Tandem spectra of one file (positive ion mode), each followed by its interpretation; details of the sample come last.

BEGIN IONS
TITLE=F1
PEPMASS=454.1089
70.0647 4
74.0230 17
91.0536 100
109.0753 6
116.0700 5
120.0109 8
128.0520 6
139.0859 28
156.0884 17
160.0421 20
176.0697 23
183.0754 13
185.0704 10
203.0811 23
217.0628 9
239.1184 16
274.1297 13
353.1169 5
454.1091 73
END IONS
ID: Tentative formulas, best first: C19H24N3O6S2+, score 0.58. If right, neutral C19H23N3O6S2, [M+H]+. Under C19H24N3O6S2+: fragment formulas: 203.0811 C11H11N2O2+, 185.0704 C11H9N2O+, 183.0754 C8H11N2O3+, 176.0697 C10H10NO2+, 160.0421 C6H10NO2S+, 139.0859 C7H11N2O+, 128.0520 C6H10NS+, 120.0109 C3H6NO2S+, 116.0700 C5H10NO2+, 109.0753 C6H9N2+, 91.0536 C7H7+, 74.0230 C2H4NO2+, 70.0647 C4H8N+. Eluted at 339 s.

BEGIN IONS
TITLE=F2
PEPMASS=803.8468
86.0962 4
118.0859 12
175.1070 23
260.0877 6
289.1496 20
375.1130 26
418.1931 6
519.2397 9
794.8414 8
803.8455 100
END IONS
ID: By mass alone: 118.0859 C5H12NO2+, 86.0962 C5H12N+. Eluted at 340 s.

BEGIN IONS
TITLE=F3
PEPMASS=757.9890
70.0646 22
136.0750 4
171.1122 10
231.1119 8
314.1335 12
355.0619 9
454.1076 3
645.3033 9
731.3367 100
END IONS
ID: By mass alone: 171.1122 C8H15N2O2+, 70.0646 C4H8N+. Eluted at 347 s.

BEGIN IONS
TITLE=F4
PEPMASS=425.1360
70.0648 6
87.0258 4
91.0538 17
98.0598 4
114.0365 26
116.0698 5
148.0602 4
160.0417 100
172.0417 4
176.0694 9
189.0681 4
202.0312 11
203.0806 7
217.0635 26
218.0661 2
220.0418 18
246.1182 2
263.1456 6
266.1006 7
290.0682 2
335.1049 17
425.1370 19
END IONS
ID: [M+H]+ of C19H24N2O7S; a weak lead is Furbucillin, CC(C)CC(OC(=O)c1ccco1)C(=O)NC1C(=O)N2C1SC(C)(C)C2C(=O)O or something close to it. This scan alone may not settle the call. (p = 0.64). Eluted at 354 s.
Candidates for C19H24N2O7S [M+H]+, with the chance of each: Furbucillin, CC(C)CC(OC(=O)c1ccco1)C(=O)NC1C(=O)N2C1SC(C)(C)C2C(=O)O, p=0.64 | something else, p=0.36
Peak formulas, by exact mass: m/z 70.0648 C4H8N+ | m/z 91.0538 C7H7+ | m/z 114.0365 C5H8NS+ | m/z 116.0698 C5H10NO2+ | m/z 148.0602 C5H10NO4+ | m/z 160.0417 C6H10NO2S+ | m/z 176.0694 C10H10NO2+ | m/z 202.0312 C11H8NOS+ | m/z 203.0806 C11H11N2O2+ | m/z 220.0418 C11H10NO2S+ | m/z 263.1456 C16H23OS+ | m/z 266.1006 C13H16NO5+ | m/z 335.1049 C16H19N2O4S+ loss of C3H6O3 | m/z 425.1370 C19H25N2O7S+ precursor

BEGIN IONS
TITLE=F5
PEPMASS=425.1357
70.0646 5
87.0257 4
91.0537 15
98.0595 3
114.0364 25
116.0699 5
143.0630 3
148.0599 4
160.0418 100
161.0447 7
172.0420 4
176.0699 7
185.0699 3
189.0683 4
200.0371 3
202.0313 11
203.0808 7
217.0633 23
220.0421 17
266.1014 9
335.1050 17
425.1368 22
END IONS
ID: [M+H]+ of C19H24N2O7S; a weak lead is Furbucillin, CC(C)CC(OC(=O)c1ccco1)C(=O)NC1C(=O)N2C1SC(C)(C)C2C(=O)O or something close to it. This scan alone may not settle the call. (p = 0.64). Eluted at 386 s.
Candidates for C19H24N2O7S [M+H]+, with the chance of each: Furbucillin, CC(C)CC(OC(=O)c1ccco1)C(=O)NC1C(=O)N2C1SC(C)(C)C2C(=O)O, p=0.64 | something else, p=0.36
Peak formulas, by exact mass: m/z 70.0646 C4H8N+ | m/z 91.0537 C7H7+ | m/z 114.0364 C5H8NS+ | m/z 116.0699 C5H10NO2+ | m/z 148.0599 C5H10NO4+ | m/z 160.0418 C6H10NO2S+ | m/z 172.0420 C7H10NO2S+ | m/z 176.0699 C10H10NO2+ | m/z 202.0313 C11H8NOS+ | m/z 203.0808 C11H11N2O2+ | m/z 220.0421 C11H10NO2S+ | m/z 266.1014 C13H16NO5+ | m/z 335.1050 C16H19N2O4S+ loss of C3H6O3 | m/z 425.1368 C19H25N2O7S+ precursor

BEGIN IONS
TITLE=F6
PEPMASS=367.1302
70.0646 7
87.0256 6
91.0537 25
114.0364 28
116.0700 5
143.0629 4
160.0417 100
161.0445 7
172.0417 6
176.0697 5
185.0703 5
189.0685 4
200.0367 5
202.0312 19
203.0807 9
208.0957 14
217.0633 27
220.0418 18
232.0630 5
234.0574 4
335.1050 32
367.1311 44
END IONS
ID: [M+H]+ of C17H22N2O5S, probably COC(=O)C(NC(=O)Cc1ccccc1)C1NC(C(=O)O)C(C)(C)S1. Likely class: Carboxylic acids and derivatives. (p = 0.70). Eluted at 389 s.
Candidates for C17H22N2O5S [M+H]+, with the chance of each: COC(=O)C(NC(=O)Cc1ccccc1)C1NC(C(=O)O)C(C)(C)S1, p=0.70 | something else, p=0.30
Peak formulas, by exact mass: m/z 70.0646 C4H8N+ | m/z 87.0256 C4H7S+ | m/z 91.0537 C7H7+ benzyl/tropylium | m/z 114.0364 C5H8NS+ | m/z 116.0700 C5H10NO2+ | m/z 160.0417 C6H10NO2S+ (piece *C1NC(C(=O)O)C(C)(C)S1) | m/z 172.0417 C7H10NO2S+ | m/z 176.0697 C10H10NO2+ | m/z 185.0703 C11H9N2O+ | m/z 200.0367 C8H10NO3S+ | m/z 202.0312 C11H8NOS+ | m/z 203.0807 C11H11N2O2+ | m/z 208.0957 C11H14NO3+ (piece *C(NC(=O)Cc1ccccc1)C(=O)OC) | m/z 220.0418 C11H10NO2S+ | m/z 232.0630 C9H14NO4S+ (piece *C(C(=O)OC)C1NC(C(=O)O)C(C)(C)S1) | m/z 234.0574 C12H12NO2S+ | m/z 335.1050 C16H19N2O4S+ loss of CH4O | m/z 367.1311 C17H23N2O5S+ precursor

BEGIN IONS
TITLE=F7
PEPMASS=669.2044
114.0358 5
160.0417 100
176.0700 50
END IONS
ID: Ion formula probably C32H37N4O8S2+. (p = 0.81). Eluted at 409 s.
Candidates for C16H18N2O4S [2M+H]+, with the chance of each: Penicillin G, CC1(C)SC2C(NC(=O)Cc3ccccc3)C(=O)N2C1C(=O)O, p=0.30 | something else, p=0.70
Peak formulas, by exact mass: m/z 114.0358 C5H8NS+ | m/z 160.0417 C6H10NO2S+ | m/z 176.0700 C10H10NO2+

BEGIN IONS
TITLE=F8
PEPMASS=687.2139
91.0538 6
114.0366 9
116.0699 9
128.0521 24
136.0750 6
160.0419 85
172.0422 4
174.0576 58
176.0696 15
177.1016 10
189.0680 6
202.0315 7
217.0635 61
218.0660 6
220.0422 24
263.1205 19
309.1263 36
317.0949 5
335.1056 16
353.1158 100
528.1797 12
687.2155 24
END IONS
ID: [M+H]+ of C32H38N4O9S2; a weak lead is CC1(C)SC(C(NC(=O)Cc2ccccc2)C(=O)N2C(C(NC(=O)Cc3ccccc3)C(=O)O)SC(C)(C)C2C(=O)O)NC1C(=O)O or something close to it. (p = 0.51). Eluted at 497 s.
Candidates for C32H38N4O9S2 [M+H]+, with the chance of each: CC1(C)SC(C(NC(=O)Cc2ccccc2)C(=O)N2C(C(NC(=O)Cc3ccccc3)C(=O)O)SC(C)(C)C2C(=O)O)NC1C(=O)O, p=0.51 | something else, p=0.49
Peak formulas, by exact mass: m/z 91.0538 C7H7+ | m/z 114.0366 C5H8NS+ | m/z 116.0699 C5H10NO2+ | m/z 128.0521 C6H10NS+ | m/z 136.0750 C8H10NO+ | m/z 160.0419 C6H10NO2S+ | m/z 172.0422 C7H10NO2S+ | m/z 174.0576 C7H12NO2S+ | m/z 176.0696 C10H10NO2+ | m/z 177.1016 C10H13N2O+ | m/z 202.0315 C11H8NOS+ | m/z 220.0422 C11H10NO2S+ | m/z 263.1205 C14H19N2OS+ | m/z 687.2155 C32H39N4O9S2+ precursor

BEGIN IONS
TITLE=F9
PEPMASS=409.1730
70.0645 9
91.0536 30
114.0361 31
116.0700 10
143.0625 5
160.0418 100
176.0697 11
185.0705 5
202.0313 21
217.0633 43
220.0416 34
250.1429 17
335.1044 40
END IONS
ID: By mass alone: 116.0700 C5H10NO2+, 91.0536 C7H7+, 70.0645 C4H8N+. Eluted at 545 s.

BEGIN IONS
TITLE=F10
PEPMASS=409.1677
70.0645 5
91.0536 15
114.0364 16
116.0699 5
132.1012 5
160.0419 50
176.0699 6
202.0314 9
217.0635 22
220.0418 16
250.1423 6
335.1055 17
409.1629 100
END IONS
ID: Tentative formulas, best first: C22H25N4O2S+, score 0.67. If right, neutral C22H24N4O2S, [M+H]+. Under C22H25N4O2S+: fragment formulas: 220.0418 C11H10NO2S+, 217.0635 C16H9O+, 202.0314 C11H8NOS+, 176.0699 C10H10NO2+, 160.0419 C6H10NO2S+, 132.1012 C6H14NO2+, 116.0699 C5H10NO2+, 114.0364 C5H8NS+, 91.0536 C7H7+, 70.0645 C4H8N+. Eluted at 547 s.

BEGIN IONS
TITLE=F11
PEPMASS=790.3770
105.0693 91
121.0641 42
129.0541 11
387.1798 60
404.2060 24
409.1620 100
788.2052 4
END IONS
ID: By mass alone: 129.0541 C6H9O3+, 121.0641 C8H9O+, 105.0693 C8H9+. Eluted at 550 s.

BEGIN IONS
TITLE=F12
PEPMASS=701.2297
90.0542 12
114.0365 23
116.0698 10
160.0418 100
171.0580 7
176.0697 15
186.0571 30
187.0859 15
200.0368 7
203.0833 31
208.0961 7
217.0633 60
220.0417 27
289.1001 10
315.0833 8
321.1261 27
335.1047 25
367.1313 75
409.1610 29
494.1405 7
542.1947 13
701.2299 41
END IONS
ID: Ion formula probably C33H41N4O9S2+. (p = 0.57). Eluted at 554 s.
Peak formulas, by exact mass: m/z 90.0542 C3H8NO2+ | m/z 114.0365 C5H8NS+ | m/z 116.0698 C5H10NO2+ | m/z 160.0418 C6H10NO2S+ | m/z 171.0580 C7H11N2OS+ | m/z 176.0697 C10H10NO2+ | m/z 186.0571 C8H12NO2S+ | m/z 187.0859 C11H11N2O+ | m/z 200.0368 C8H10NO3S+ | m/z 203.0833 C8H15N2O2S+ | m/z 208.0961 C11H14NO3+ | m/z 220.0417 C11H10NO2S+ | m/z 701.2299 C33H41N4O9S2+ precursor

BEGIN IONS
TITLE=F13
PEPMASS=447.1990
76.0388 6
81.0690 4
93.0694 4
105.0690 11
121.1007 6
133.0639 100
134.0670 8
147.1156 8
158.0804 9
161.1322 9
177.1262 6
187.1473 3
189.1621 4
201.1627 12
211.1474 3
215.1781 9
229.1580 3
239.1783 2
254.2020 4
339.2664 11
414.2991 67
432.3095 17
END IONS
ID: Ion formula probably C24H31O8+. (p = 0.59). Eluted at 559 s.
Peak formulas, by exact mass: m/z 81.0690 C6H9+ | m/z 93.0694 C7H9+ | m/z 105.0690 C8H9+ | m/z 121.1007 C9H13+ | m/z 133.0639 C9H9O+ | m/z 147.1156 C11H15+ | m/z 161.1322 C12H17+ | m/z 177.1262 C12H17O+ | m/z 201.1627 C15H21+ | m/z 215.1781 C16H23+

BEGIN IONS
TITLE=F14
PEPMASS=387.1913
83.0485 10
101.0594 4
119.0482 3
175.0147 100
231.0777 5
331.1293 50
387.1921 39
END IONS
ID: Mass differences fit C4H8 to 331.1293. Tentative formulas, best first: C19H32O6P+, score 0.54; C24H28NaO3+, score 0.09. If right, neutral C19H31O6P, [M+H]+. Under C19H32O6P+: assigned ions: 331.1293 C15H24O6P+, 231.0777 C10H16O4P+, 175.0147 C6H8O4P+, 101.0594 C5H9O2+, 83.0485 C5H7O+. Eluted at 598 s.

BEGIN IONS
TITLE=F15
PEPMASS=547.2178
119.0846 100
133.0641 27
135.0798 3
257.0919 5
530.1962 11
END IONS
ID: By mass alone: 119.0846 C9H11+. Tentative formulas, best first: C19H40NaO16+, score 0.08. Eluted at 609 s.

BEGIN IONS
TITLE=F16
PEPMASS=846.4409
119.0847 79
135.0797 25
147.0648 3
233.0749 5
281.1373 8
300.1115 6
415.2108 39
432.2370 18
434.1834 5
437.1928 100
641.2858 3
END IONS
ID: By mass alone: 135.0797 C9H11O+, 119.0847 C9H11+. Eluted at 612 s.

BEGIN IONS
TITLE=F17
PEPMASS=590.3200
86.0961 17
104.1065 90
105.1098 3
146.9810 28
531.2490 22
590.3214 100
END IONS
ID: Tentatively the lipid LPC 22:6 (C30H50NO7P, [M+Na]+). (p = 0.60). Eluted at 682 s.
Peak formulas, by exact mass: m/z 86.0961 C5H12N+ | m/z 104.1065 C5H14NO+ | m/z 146.9810 C2H5NaO4P+ | m/z 590.3214 C30H50NNaO7P+ precursor

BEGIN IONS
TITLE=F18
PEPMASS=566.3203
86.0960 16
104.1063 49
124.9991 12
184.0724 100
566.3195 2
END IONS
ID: Tentatively the lipid LPC 22:7 (C30H48NO7P, [M+H]+). (p = 0.76). Eluted at 699 s.
Peak formulas, by exact mass: m/z 86.0960 C5H12N+ | m/z 104.1063 C5H14NO+ | m/z 124.9991 C2H6O4P+ | m/z 184.0724 C5H15NO4P+ | m/z 566.3195 C30H49NO7P+ precursor

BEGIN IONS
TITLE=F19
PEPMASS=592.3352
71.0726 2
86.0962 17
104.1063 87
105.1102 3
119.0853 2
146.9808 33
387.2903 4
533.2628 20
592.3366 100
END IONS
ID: Probably LPC 22:5, C30H52NO7P, as [M+Na]+. (p = 0.89). Eluted at 700 s.
Peak formulas, by exact mass: m/z 86.0962 C5H12N+ | m/z 104.1063 C5H14NO+ | m/z 146.9808 C2H5NaO4P+ | m/z 533.2628 C27H43NaO7P+ loss of C3H9N | m/z 592.3366 C30H52NNaO7P+ precursor

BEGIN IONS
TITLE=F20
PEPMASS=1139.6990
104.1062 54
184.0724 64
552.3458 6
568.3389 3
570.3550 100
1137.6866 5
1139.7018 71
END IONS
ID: Ion formula probably C60H105N2O14P2+. (p = 0.73). Eluted at 700 s.
Peak formulas, by exact mass: m/z 104.1062 C5H14NO+ | m/z 184.0724 C5H15NO4P+ | m/z 1139.7018 C60H105N2O14P2+ precursor

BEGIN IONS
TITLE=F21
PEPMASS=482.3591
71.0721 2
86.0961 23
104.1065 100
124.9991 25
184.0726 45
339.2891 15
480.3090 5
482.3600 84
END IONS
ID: Probably LPC O-16:0, C24H52NO6P, as [M+H]+. (p = 0.73). Eluted at 720 s.
Peak formulas, by exact mass: m/z 86.0961 C5H12N+ | m/z 104.1065 C5H14NO+ | m/z 124.9991 C2H6O4P+ | m/z 184.0726 C5H15NO4P+ | m/z 339.2891 C21H39O3+ | m/z 482.3600 C24H53NO6P+ precursor

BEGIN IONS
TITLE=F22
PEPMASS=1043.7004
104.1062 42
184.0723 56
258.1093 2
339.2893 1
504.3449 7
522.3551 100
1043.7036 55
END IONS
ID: Composition C52H105N2O14P2+; not identified further. Eluted at 723 s.

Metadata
Organism or sample type: Mus musculus
MS platform: impact II
Preparation in this study: Extracts of adherent cells and conditioned media analysed by LC-MS/MS on a Bruker impact II qTOF.
Run details: treatment: exposed to B. thailandensis; material: conditioned medium; time: 24 h post exposure; strain: LA-4
Project: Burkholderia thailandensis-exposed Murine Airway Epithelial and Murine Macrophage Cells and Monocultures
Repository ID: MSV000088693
